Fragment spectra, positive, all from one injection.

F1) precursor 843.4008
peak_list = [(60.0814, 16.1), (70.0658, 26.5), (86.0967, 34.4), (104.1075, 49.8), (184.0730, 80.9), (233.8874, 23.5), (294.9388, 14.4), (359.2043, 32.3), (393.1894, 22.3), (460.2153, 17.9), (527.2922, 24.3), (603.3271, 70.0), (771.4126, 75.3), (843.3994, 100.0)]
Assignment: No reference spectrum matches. Formula: undetermined. Fragments with one fitting formula: 104.1075 C5H14NO+, 86.0967 C5H12N+. Often a marker: 104.1075 (choline); isomers are possible. Energy setting: 35.

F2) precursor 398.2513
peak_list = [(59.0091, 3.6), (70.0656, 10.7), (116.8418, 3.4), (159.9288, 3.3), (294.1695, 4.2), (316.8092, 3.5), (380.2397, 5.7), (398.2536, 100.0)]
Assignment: Ion formula probably C19H37NNaO6+. Energy setting: 35.

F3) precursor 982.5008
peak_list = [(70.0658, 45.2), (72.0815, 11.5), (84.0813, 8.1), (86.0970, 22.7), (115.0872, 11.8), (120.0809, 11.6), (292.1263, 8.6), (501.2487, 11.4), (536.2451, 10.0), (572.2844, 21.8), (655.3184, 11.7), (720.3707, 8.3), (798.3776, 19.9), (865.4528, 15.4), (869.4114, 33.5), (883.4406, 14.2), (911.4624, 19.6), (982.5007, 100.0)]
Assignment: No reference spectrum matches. Formula: undetermined. Fragments with one fitting formula: 120.0809 C8H10N+, 115.0872 C5H11N2O+, 86.0970 C5H12N+, 84.0813 C5H10N+. Often a marker: 120.0809 (phenylalanine immonium), 86.0970 (leucine or isoleucine immonium), 84.0813 (lysine or pipecolate immonium); isomers are possible. Energy setting: 35.

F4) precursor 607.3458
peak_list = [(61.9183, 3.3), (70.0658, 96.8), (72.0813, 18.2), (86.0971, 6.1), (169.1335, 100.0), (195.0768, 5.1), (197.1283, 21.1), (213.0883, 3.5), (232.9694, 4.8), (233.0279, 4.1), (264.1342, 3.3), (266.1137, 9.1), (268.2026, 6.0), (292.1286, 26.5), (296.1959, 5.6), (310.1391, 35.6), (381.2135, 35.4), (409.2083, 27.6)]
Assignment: Ion formula probably C29H47N6O8+. Energy setting: 35.
Peak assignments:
  409.2083: C19H29N4O6+
  381.2135: C18H29N4O5+
  310.1391: C12H18N6O4+•
  268.2026: C14H26N3O2+
  266.1137: C12H16N3O4+
  197.1283: C10H17N2O2+
  195.0768: C9H11N2O3+
  169.1335: C9H17N2O+
  86.0971: C5H12N+
  72.0813: C4H10N+
  70.0658: C4H8N+

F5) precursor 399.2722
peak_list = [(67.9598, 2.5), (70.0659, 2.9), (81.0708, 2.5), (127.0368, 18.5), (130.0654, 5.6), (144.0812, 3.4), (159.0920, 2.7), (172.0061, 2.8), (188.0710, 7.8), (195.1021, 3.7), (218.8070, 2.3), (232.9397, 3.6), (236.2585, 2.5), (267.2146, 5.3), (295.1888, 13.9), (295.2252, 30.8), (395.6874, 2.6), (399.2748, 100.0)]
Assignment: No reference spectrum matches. Formula: undetermined. Fragments with one fitting formula: 159.0920 C10H11N2+, 144.0812 C10H10N+, 130.0654 C9H8N+. Often a marker: 130.0654 (indole methylene); isomers are possible. Energy setting: 35.

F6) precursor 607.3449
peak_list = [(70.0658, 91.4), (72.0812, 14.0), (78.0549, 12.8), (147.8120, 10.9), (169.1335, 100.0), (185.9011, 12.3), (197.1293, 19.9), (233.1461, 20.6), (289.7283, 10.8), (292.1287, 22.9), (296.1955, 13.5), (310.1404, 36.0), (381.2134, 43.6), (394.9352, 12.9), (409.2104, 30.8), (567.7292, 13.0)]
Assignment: Ion formula probably C29H47N6O8+. Energy setting: 35.
Peak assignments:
  409.2104: C21H31NO7+•
  381.2134: C18H29N4O5+
  310.1404: C14H20N3O5+
  292.1287: C14H18N3O4+
  197.1293: C10H17N2O2+
  169.1335: C9H17N2O+
  78.0549: C2H8NO2+
  72.0812: C4H10N+
  70.0658: C4H8N+

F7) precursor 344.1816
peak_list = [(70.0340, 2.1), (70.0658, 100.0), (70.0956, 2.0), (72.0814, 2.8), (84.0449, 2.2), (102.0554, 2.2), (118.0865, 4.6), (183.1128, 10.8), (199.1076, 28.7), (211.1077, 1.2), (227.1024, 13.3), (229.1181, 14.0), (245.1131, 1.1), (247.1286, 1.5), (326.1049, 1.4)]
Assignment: [M+H]+ of C15H25N3O6; probably Pro-Glu-Val, CC(C)C(NC(=O)C(CCC(=O)O)NC(=O)C1CCCN1)C(=O)O or a near isomer. Class: Carboxylic acids and derivatives. Energy setting: 35.
Peak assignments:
  229.1181: C10H17N2O4+
  227.1024: C10H15N2O4+
  199.1076: C9H15N2O3+
  183.1128: C9H15N2O2+
  118.0865: C5H12NO2+
  70.0658: C4H8N+
Chance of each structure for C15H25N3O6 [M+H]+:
  Pro-Glu-Val, CC(C)C(NC(=O)C(CCC(=O)O)NC(=O)C1CCCN1)C(=O)O, p=0.77
  something else, p=0.23

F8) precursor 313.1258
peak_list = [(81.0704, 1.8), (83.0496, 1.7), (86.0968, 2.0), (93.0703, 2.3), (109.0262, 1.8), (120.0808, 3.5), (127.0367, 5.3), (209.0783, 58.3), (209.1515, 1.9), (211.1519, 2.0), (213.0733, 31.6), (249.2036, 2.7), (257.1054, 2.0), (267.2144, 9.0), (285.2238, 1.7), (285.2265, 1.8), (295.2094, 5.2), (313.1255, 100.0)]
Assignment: Tentatively COC(=O)CC(C)OC(=O)CC(C)OC(=O)CC(C)O (C13H22O7, [M+Na]+). This scan alone may not settle the call. Energy setting: 35.
Peak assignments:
  313.1255: C13H22NaO7+ (precursor)
  213.0733: C8H14NaO5+
  209.0783: C9H14NaO4+
  127.0367: C4H8NaO3+
Chance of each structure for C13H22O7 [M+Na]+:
  COC(=O)CC(C)OC(=O)CC(C)OC(=O)CC(C)O, p=0.55
  something else, p=0.45

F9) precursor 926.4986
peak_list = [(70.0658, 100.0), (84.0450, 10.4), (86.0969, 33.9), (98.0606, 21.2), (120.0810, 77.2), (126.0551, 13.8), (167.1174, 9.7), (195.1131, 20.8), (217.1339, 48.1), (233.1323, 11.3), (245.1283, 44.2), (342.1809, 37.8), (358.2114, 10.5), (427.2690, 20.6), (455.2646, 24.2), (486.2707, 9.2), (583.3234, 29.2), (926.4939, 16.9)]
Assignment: C45H68N9O12+; most likely C45H67N9O12 as [M+H]+. No structure assigned. Energy setting: 35.
Peak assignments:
  926.4939: C45H68N9O12+ (precursor)
  427.2690: C23H39O7+
  358.2114: C18H26N6O2+•
  342.1809: C19H24N3O3+
  245.1283: C14H17N2O2+
  233.1323: C18H17+
  217.1339: C13H17N2O+
  195.1131: C10H15N2O2+
  167.1174: C9H15N2O+
  126.0551: C6H8NO2+
  120.0810: C8H10N+
  98.0606: C5H8NO+
  86.0969: C5H12N+
  84.0450: C4H6NO+
  70.0658: C4H8N+

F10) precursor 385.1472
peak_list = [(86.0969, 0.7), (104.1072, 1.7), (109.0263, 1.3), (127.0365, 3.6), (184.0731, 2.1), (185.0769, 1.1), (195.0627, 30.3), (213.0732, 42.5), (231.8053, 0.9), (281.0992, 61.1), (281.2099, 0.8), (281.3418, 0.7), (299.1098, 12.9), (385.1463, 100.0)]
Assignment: Likely CC(O)CC(=O)OC(C)CC(=O)OC(C)CC(=O)OC(C)CC(=O)O (C16H26O9, [M+Na]+). Class: Carboxylic acids and derivatives. Energy setting: 35.
Peak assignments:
  385.1463: C16H26NaO9+ (precursor)
  299.1098: C12H20NaO7+ loss of C4H6O2
  281.0992: C12H18NaO6+
  213.0732: C8H14NaO5+
  195.0627: C8H12NaO4+
  127.0365: C4H8NaO3+
Chance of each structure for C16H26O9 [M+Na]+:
  CC(O)CC(=O)OC(C)CC(=O)OC(C)CC(=O)OC(C)CC(=O)O, p=0.78
  something else, p=0.22

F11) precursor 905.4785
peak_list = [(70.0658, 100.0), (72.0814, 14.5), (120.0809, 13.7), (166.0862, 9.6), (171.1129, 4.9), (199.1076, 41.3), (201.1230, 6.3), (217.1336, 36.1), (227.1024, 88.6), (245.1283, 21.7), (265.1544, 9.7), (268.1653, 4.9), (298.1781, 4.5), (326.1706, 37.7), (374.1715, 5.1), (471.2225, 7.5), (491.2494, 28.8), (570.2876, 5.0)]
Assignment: Tentatively CC(NC(=O)C(N)C(C)C)C(=O)N1CCCC1C(=O)NC(Cc1ccccc1)C(=O)N1CCCC1C(=O)NC(CCC(=O)O)C(=O)NC(C(=O)NC(Cc1ccccc1)C(=O)O)C(C)C or a related isomer (C46H64N8O11, [M+H]+). Class: Carboxylic acids and derivatives. Energy setting: 35.
Peak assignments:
  570.2876: C24H40N7O9+
  471.2225: C23H35O10+
  374.1715: C19H24N3O5+
  326.1706: C15H24N3O5+
  298.1781: C15H20N7+
  268.1653: C13H22N3O3+
  265.1544: C14H21N2O3+
  245.1283: C14H17N2O2+
  227.1024: C10H15N2O4+
  217.1336: C13H17N2O+
  201.1230: C9H17N2O3+
  199.1076: C9H15N2O3+
  171.1129: C8H15N2O2+
  166.0862: C9H12NO2+
  120.0809: C8H10N+
  72.0814: C4H10N+
  70.0658: C4H8N+
Chance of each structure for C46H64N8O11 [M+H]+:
  CC(NC(=O)C(N)C(C)C)C(=O)N1CCCC1C(=O)NC(Cc1ccccc1)C(=O)N1CCCC1C(=O)NC(CCC(=O)O)C(=O)NC(C(=O)NC(Cc1ccccc1)C(=O)O)C(C)C, p=0.33
  CC(NC(=O)C(NC(=O)C(N)Cc1ccccc1)C(C)C)C(=O)N1CCCC1C(=O)NC(Cc1ccccc1)C(=O)N1CCCC1C(=O)NC(CCC(=O)O)C(=O)NC(C(=O)O)C(C)C, p=0.04
  something else, p=0.63

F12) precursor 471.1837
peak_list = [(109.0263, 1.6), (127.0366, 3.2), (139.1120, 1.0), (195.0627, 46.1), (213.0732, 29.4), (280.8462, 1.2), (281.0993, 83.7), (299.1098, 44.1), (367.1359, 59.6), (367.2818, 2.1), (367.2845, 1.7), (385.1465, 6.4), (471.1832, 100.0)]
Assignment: Likely CC(O)CC(=O)OC(C)CC(=O)OC(C)CC(=O)OC(C)CC(=O)OC(C)CC(=O)O (C20H32O11, [M+Na]+). Class: Carboxylic acids and derivatives. Energy setting: 35.
Peak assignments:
  471.1832: C20H32NaO11+ (precursor)
  385.1465: C16H26NaO9+ loss of C4H6O2
  367.1359: C16H24NaO8+
  299.1098: C12H20NaO7+
  281.0993: C12H18NaO6+
  213.0732: C8H14NaO5+
  195.0627: C8H12NaO4+
Chance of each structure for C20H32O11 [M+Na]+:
  CC(O)CC(=O)OC(C)CC(=O)OC(C)CC(=O)OC(C)CC(=O)OC(C)CC(=O)O, p=0.78
  something else, p=0.22

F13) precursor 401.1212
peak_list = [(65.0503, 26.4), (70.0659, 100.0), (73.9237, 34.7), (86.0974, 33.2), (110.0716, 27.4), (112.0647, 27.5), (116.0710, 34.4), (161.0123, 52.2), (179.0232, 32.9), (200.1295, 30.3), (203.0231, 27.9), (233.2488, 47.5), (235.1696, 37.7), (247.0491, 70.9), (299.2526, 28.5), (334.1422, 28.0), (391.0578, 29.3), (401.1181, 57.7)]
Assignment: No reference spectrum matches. Formula: undetermined. Fragments with one fitting formula: 116.0710 C5H10NO2+, 110.0716 C5H8N3+. Often a marker: 110.0716 (histidine immonium); isomers are possible. Energy setting: 35.

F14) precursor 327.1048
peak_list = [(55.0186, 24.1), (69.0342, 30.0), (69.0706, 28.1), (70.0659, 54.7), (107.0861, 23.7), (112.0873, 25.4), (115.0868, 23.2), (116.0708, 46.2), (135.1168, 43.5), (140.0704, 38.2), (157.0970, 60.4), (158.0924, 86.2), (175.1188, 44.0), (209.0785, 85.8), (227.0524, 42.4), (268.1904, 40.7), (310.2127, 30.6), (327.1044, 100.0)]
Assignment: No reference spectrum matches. Candidate ion formulas, none certain: C11H15N6O6+ (score 0.39, explains 68%). Fragments with one fitting formula: 158.0924 C6H12N3O2+, 157.0970 C7H13N2O2+, 140.0704 C7H10NO2+, 116.0708 C5H10NO2+, 115.0868 C5H11N2O+, 112.0873 C5H10N3+, 107.0861 C8H11+. Energy setting: 35.

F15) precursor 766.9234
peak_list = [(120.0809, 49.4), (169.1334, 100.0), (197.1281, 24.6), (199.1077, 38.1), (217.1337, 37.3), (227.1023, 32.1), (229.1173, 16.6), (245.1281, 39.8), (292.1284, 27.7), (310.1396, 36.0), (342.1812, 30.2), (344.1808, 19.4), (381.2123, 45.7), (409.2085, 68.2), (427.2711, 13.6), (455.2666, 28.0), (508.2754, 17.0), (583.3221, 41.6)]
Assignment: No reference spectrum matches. Formula: undetermined. Fragments with one fitting formula: 169.1334 C9H17N2O+, 120.0809 C8H10N+. Often a marker: 120.0809 (phenylalanine immonium); isomers are possible. Energy setting: 35.

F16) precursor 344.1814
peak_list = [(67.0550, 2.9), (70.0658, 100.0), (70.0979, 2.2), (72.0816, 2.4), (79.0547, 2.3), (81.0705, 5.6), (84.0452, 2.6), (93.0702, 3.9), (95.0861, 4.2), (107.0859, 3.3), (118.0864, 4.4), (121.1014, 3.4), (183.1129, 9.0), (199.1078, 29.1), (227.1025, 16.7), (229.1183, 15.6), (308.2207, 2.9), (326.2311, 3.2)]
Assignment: [M+H]+ of C15H25N3O6; probably Pro-Glu-Val, CC(C)C(NC(=O)C(CCC(=O)O)NC(=O)C1CCCN1)C(=O)O or a near isomer. Energy setting: 35.
Peak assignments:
  229.1183: C10H17N2O4+
  227.1025: C10H15N2O4+
  199.1078: C9H15N2O3+
  183.1129: C9H15N2O2+
  118.0864: C5H12NO2+
  95.0861: C7H11+
  81.0705: C6H9+
  70.0658: C4H8N+
Chance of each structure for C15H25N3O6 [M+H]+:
  Pro-Glu-Val, CC(C)C(NC(=O)C(CCC(=O)O)NC(=O)C1CCCN1)C(=O)O, p=0.75
  something else, p=0.25

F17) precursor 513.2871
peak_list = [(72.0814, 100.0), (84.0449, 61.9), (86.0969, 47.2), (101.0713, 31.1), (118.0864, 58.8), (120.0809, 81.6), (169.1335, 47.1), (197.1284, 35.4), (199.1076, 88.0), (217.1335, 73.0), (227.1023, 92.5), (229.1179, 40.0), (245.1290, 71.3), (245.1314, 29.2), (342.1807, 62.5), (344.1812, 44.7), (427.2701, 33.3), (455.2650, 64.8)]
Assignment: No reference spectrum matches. Formula: undetermined. Fragments with one fitting formula: 169.1335 C9H17N2O+, 120.0809 C8H10N+, 118.0864 C5H12NO2+, 101.0713 C4H9N2O+, 86.0969 C5H12N+, 84.0449 C4H6NO+. Often a marker: 120.0809 (phenylalanine immonium), 86.0969 (leucine or isoleucine immonium), 84.0449 (glutamate or glutamine fragment); isomers are possible. Energy setting: 35.

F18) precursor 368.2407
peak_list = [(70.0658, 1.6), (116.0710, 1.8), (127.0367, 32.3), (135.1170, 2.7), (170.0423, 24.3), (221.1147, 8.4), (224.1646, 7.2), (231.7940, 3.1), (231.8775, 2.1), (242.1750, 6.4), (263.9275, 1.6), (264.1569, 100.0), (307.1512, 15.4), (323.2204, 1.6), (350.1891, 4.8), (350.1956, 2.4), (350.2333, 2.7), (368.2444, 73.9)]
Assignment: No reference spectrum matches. Candidate ion formulas, none certain: C18H35NNaO5+ (score 0.25, explains 64%). Energy setting: 35.

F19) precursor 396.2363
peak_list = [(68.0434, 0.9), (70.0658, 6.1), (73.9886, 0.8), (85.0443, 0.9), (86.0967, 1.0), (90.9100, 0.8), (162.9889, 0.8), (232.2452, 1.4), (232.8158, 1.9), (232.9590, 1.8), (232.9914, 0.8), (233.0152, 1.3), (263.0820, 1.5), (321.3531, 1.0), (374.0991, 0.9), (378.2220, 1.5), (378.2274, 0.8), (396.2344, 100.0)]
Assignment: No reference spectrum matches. Formula: undetermined. Losses from the precursor: H2O to 378.2274. Fragments with one fitting formula: 86.0967 C5H12N+. Often a marker: 86.0967 (leucine or isoleucine immonium); isomers are possible. Energy setting: 35.

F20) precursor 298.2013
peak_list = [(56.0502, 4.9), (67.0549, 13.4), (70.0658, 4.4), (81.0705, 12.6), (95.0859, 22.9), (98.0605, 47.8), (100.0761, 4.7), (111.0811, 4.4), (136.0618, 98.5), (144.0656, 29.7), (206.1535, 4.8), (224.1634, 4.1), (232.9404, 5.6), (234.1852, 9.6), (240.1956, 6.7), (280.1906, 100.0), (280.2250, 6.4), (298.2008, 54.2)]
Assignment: C16H28NO4+; most likely C16H27NO4 as [M+H]+. No structure assigned. Energy setting: 35.
Peak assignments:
  298.2008: C16H28NO4+ (precursor)
  280.1906: C16H26NO3+ loss of H2O
  240.1956: C14H26NO2+ loss of C2H2O2
  234.1852: C15H24NO+ loss of CH2O2 + H2O
  206.1535: C13H20NO+ loss of C3H8O3
  144.0656: C6H10NO3+
  111.0811: C7H11O+
  100.0761: C5H10NO+
  98.0605: C5H8NO+
  95.0859: C7H11+
  81.0705: C6H9+
  70.0658: C4H8N+
  67.0549: C5H7+
  56.0502: C3H6N+
Chance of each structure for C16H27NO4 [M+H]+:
  CCCCCC=CC=CCNC(C(=O)O)C(C)OC(C)=O, p=0.16
  CCCCCC=CC=CCNC(CCCC(=O)O)C(=O)O (in silico), p=0.13
  something else, p=0.71

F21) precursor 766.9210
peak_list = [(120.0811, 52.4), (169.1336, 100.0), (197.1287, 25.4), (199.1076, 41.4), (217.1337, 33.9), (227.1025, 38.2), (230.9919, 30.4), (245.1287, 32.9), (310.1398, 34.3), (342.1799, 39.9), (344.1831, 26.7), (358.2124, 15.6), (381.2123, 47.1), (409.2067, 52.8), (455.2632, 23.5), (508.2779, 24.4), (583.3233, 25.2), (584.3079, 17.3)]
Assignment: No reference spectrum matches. Formula: undetermined. Fragments with one fitting formula: 169.1336 C9H17N2O+, 120.0811 C8H10N+. Often a marker: 120.0811 (phenylalanine immonium); isomers are possible. Energy setting: 35.

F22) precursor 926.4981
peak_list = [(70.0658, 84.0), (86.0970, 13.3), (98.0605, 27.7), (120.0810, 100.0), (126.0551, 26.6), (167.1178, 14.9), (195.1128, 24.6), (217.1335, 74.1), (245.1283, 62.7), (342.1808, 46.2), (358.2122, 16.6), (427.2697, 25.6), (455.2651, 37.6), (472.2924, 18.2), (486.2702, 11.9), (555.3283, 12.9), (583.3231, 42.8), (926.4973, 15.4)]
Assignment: Tentatively CCC(C)C(NC(=O)C(Cc1ccccc1)NC(=O)C1CCCN1C(=O)C1CCCN1C(=O)C(N)C(C)C)C(=O)NC(CCC(N)=O)C(=O)N1CCCC1C(=O)NC(CCC(=O)O)C(=O)O or a related isomer (C45H67N9O12, [M+H]+). Class: Polypeptides. Energy setting: 35.
Peak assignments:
  926.4973: C45H68N9O12+ (precursor)
  486.2702: C24H40NO9+
  358.2122: C20H28N3O3+
  342.1808: C19H24N3O3+
  245.1283: C14H17N2O2+
  217.1335: C13H17N2O+
  195.1128: C10H15N2O2+
  167.1178: C9H15N2O+
  126.0551: C6H8NO2+
  120.0810: C8H10N+
  98.0605: C5H8NO+
  86.0970: C5H12N+
  70.0658: C4H8N+

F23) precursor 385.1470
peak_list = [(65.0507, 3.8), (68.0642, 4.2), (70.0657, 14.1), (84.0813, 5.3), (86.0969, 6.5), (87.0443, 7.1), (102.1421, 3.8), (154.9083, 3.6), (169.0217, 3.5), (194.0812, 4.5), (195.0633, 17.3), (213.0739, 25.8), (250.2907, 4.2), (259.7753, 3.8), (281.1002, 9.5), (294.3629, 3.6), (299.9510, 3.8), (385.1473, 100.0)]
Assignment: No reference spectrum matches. Formula: undetermined. Fragments with one fitting formula: 87.0443 C4H7O2+, 86.0969 C5H12N+, 84.0813 C5H10N+. Often a marker: 86.0969 (leucine or isoleucine immonium), 84.0813 (lysine or pipecolate immonium); isomers are possible. Energy setting: 35.

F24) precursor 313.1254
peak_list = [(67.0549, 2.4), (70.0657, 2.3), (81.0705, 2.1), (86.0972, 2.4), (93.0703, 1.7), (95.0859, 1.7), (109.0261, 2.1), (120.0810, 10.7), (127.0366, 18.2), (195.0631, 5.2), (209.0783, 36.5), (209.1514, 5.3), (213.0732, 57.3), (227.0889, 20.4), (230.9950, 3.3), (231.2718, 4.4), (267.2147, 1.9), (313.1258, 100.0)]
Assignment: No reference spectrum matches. Candidate ion formulas, none certain: C13H22NaO7+ (score 0.17, explains 65%). Fragments with one fitting formula: 120.0810 C8H10N+. Often a marker: 120.0810 (phenylalanine immonium); isomers are possible. Energy setting: 35.

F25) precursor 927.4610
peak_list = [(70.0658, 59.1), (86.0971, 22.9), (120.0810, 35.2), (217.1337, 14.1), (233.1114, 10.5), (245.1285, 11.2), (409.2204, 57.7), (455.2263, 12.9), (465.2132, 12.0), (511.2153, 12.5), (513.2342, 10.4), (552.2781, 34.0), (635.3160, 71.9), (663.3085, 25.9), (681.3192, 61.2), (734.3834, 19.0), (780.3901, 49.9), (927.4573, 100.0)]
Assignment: Tentatively CC(NC(=O)C(N)C(C)C)C(=O)N1CCCC1C(=O)NC(Cc1ccccc1)C(=O)N1CCCC1C(=O)NC(CCC(=O)O)C(=O)NC(C(=O)NC(Cc1ccccc1)C(=O)O)C(C)C or a related isomer (C46H64N8O11, [M+Na]+). Class: Carboxylic acids and derivatives. This ion alone may not settle the call. Energy setting: 35.
Peak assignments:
  927.4573: C46H64N8NaO11+ (precursor)
  780.3901: C37H55N7NaO10+
  245.1285: C14H17N2O2+
  217.1337: C13H17N2O+
  120.0810: C8H10N+
  86.0971: C5H12N+
  70.0658: C4H8N+
